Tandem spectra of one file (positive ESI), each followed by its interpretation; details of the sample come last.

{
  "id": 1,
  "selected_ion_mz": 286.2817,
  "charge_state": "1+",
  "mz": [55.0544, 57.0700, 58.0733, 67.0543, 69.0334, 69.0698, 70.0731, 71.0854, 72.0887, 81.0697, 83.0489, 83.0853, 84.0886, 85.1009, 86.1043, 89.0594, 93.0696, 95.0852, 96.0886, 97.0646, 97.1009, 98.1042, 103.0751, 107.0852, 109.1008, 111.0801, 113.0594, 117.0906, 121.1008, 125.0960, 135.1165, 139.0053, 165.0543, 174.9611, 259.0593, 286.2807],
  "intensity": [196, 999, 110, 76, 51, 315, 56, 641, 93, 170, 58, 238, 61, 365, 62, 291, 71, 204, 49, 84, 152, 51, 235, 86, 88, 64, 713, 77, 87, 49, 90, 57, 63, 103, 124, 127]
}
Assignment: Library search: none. No formula scored well. Fragments with one fitting formula: 85.1009 C6H13+, 83.0853 C6H11+, 83.0489 C5H7O+, 81.0697 C6H9+, 71.0854 C5H11+, 69.0698 C5H9+, 69.0334 C4H5O+, 67.0543 C5H7+, 57.0700 C4H9+, 55.0544 C4H7+. Retention time: 0.2 min.

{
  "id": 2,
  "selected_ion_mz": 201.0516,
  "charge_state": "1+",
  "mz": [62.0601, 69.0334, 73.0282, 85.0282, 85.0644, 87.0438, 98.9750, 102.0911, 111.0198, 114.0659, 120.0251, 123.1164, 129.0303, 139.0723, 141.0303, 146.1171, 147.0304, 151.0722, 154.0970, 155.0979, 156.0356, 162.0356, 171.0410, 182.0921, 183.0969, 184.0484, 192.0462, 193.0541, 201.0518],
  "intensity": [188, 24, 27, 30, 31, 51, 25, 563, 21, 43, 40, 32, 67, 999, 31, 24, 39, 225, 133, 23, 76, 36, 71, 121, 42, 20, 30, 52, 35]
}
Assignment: The ion is C10H10NaO3+. This ion alone may not settle the call. Some main peaks are unassigned, so the spectrum may be mixed. Retention time: 0.3 min.

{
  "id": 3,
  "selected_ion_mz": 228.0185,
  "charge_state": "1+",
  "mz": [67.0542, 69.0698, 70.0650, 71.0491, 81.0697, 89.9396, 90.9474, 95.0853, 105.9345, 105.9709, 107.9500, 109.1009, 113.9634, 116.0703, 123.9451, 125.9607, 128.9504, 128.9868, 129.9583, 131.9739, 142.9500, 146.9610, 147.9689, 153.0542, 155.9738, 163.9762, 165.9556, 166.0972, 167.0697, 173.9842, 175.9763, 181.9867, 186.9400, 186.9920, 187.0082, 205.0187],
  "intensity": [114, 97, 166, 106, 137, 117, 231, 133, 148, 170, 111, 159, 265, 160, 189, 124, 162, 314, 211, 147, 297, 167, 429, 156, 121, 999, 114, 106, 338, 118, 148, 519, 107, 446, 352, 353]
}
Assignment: Likely inorganic or metal-containing ion. (p = 0.80). Retention time: 0.3 min.

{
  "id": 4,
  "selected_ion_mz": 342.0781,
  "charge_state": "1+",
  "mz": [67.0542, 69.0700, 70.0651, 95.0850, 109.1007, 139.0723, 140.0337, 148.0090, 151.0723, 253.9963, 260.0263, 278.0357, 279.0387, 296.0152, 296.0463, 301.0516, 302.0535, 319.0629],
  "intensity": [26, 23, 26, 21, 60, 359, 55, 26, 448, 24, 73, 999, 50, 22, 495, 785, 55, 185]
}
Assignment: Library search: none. No formula scored well. Fragments with one fitting formula: 140.0337 C6H6NO3+, 109.1007 C8H13+. Retention time: 0.4 min.

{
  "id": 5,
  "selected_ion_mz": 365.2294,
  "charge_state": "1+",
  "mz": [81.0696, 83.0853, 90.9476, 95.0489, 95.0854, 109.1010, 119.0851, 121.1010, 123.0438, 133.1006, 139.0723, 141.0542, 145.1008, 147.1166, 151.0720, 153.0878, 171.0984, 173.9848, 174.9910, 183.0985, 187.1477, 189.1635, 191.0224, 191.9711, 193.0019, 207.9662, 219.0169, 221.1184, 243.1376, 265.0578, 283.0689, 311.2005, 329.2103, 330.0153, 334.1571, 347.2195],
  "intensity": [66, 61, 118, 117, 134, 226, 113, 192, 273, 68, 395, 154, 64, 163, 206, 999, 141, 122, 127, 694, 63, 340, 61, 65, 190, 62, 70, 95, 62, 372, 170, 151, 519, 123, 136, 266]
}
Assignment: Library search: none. No formula scored well. Mass differences fit H2O to 347.2195. Fragments with one fitting formula: 147.1166 C11H15+, 145.1008 C11H13+, 141.0542 C7H9O3+, 133.1006 C10H13+, 123.0438 C7H7O2+, 119.0851 C9H11+, 109.1010 C8H13+, 95.0854 C7H11+, 95.0489 C6H7O+, 83.0853 C6H11+, 81.0696 C6H9+. Retention time: 0.4 min.

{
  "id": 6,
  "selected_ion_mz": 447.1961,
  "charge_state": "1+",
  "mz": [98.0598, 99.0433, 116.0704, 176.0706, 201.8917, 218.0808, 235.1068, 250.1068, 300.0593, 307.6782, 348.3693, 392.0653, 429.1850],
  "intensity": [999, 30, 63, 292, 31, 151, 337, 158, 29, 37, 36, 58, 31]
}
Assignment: C19H31N2O10+; most likely C19H30N2O10 as [M+H]+. No structure assigned. (p = 0.85). Retention time: 0.5 min.
Assigned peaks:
- 250.1068 = C13H16NO4+ loss of C6H15NO6
- 235.1068 = C12H15N2O3+
- 218.0808 = C12H12NO3+
- 176.0706 = C10H10NO2+
- 116.0704 = C5H10NO2+
- 98.0598 = C5H8NO+

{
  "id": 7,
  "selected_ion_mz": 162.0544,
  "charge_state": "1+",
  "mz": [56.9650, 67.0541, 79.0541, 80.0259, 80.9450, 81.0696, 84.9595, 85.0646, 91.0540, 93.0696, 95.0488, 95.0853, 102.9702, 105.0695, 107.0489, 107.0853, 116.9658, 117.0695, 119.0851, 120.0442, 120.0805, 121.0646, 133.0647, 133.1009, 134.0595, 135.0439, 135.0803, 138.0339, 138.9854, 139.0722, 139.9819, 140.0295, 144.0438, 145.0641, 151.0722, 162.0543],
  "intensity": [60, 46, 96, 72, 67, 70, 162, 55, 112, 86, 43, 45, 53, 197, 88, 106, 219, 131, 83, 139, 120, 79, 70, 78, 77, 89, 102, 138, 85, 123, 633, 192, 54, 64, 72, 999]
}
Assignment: Best ion formula, uncertain: C9H8NO2+. Some main peaks are unassigned, so the spectrum may be mixed. Retention time: 0.7 min.

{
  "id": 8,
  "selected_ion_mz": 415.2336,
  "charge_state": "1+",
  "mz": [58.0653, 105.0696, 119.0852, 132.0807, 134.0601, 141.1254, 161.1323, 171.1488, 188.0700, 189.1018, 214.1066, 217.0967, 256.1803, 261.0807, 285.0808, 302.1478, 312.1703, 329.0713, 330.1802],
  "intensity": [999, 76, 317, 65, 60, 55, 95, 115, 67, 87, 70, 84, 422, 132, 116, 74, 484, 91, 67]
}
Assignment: Tentatively Tentoxin, CC(C)CC1NC(=O)C(C)N(C)C(=O)CNC(=O)C(=Cc2ccccc2)N(C)C1=O or a related isomer (C22H30N4O4, [M+H]+). (p = 0.68). Retention time: 1.3 min.
Assigned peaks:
- 330.1802 = C18H24N3O3+ loss of C4H7NO
- 312.1703 = C18H22N3O2+ loss of C4H9NO2
- 256.1803 = C16H22N3+ loss of C6H9NO4
- 217.0967 = C12H13N2O2+ loss of C10H18N2O2
- 214.1066 = C10H16NO4+
- 189.1018 = C11H13N2O+
- 188.0700 = C11H10NO2+
- 171.1488 = C9H19N2O+
- 161.1323 = C12H17+
- 134.0601 = C8H8NO+
- 132.0807 = C9H10N+
- 119.0852 = C9H11+
- 105.0696 = C8H9+
- 58.0653 = C3H8N+
Ranked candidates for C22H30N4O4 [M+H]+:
- 0.68 Tentoxin, CC(C)CC1NC(=O)C(C)N(C)C(=O)CNC(=O)C(=Cc2ccccc2)N(C)C1=O
- 0.03 CC(C)CC1NC(=O)C(=Cc2ccccc2)N(C)C(=O)CNC(=O)C(C)N(C)C1=O
- 0.29 none of these

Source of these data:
Sample origin: Alternaria
MS platform: Q Exactive
Study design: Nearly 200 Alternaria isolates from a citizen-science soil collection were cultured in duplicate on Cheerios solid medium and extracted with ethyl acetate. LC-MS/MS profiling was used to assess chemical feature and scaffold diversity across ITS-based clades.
Time: 3 weeks
Method: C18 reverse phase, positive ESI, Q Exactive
Extract: ethyl acetate
Material: fungal culture extract
Dataset: Chemical and Genetic Fungal Diversity
